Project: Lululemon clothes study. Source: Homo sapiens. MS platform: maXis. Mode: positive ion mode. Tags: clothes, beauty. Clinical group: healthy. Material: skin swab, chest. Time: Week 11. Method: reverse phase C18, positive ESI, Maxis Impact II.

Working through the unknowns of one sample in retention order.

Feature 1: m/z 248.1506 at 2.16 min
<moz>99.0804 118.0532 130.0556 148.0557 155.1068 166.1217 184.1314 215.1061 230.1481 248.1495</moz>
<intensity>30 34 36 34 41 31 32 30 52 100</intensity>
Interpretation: No annotation.

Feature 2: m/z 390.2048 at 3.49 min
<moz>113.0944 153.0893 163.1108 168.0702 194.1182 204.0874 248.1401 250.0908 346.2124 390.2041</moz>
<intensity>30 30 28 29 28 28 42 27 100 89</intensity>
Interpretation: Neutral losses: CO2 to 346.2124.

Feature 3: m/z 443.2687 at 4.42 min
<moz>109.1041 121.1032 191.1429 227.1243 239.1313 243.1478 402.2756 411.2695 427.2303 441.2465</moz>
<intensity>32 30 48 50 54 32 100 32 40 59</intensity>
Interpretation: Fragments with one fitting formula: 121.1032 C9H13+.

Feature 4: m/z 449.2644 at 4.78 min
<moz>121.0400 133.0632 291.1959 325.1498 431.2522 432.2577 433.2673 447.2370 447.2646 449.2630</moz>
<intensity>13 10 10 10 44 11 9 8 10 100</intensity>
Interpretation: Neutral losses: H2O to 431.2522. Tentative formulas, best first: C24H37N2O6+ 0.69. The first would be C24H36N2O6 as [M+H]+. Assuming C24H37N2O6+: fragments: 431.2522 C24H35N2O5+, 291.1959 C18H27O3+, 133.0632 C9H9O+, 121.0400 C6H5N2O+.

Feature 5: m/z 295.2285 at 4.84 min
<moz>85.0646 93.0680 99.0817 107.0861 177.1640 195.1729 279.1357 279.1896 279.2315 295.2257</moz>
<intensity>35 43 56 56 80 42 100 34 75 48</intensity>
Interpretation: Best ion formula, uncertain: C18H31O3+. Much of the strong signal is not assigned to this ion.

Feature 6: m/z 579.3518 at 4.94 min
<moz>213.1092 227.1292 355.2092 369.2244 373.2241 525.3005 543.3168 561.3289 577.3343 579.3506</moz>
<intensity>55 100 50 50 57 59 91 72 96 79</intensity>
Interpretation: Best ion formula, uncertain: C28H52NO11+. What was isolated is the M+1 isotope of that ion.

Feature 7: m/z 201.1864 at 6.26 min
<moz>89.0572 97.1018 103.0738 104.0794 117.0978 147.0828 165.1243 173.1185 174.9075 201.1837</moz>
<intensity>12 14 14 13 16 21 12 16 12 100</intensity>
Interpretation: Ion formula C12H25O2+; adduct and structure open. This scan alone may not settle the call.

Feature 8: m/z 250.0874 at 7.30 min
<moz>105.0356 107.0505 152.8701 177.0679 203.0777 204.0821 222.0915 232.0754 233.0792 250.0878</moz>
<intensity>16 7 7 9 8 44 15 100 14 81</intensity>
<label>"" "C7H7O+" "" "C14H9+ (C2H3NO2 lost)" "" "C15H10N+ (CH2O2 lost)" "C15H12NO+ (CO lost)" "C16H10NO+ (H2O lost)" "" "C16H12NO2+ precursor"</label>
Interpretation: Tentatively 2-Cyano-3,3-diphenylacrylic acid, N#CC(C(=O)O)=C(c1ccccc1)c1ccccc1 (C16H11NO2, [M+H]+).
Ranked candidates for C16H11NO2 [M+H]+: 2-Cyano-3,3-diphenylacrylic acid, N#CC(C(=O)O)=C(c1ccccc1)c1ccccc1: 0.64; none of these: 0.36

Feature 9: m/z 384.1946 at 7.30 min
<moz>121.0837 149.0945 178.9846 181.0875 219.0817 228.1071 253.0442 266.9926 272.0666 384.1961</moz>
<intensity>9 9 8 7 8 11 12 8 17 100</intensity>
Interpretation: Ion formula C24H27NNaO2+; adduct and structure open. Another ion of the same compound would help confirm this.
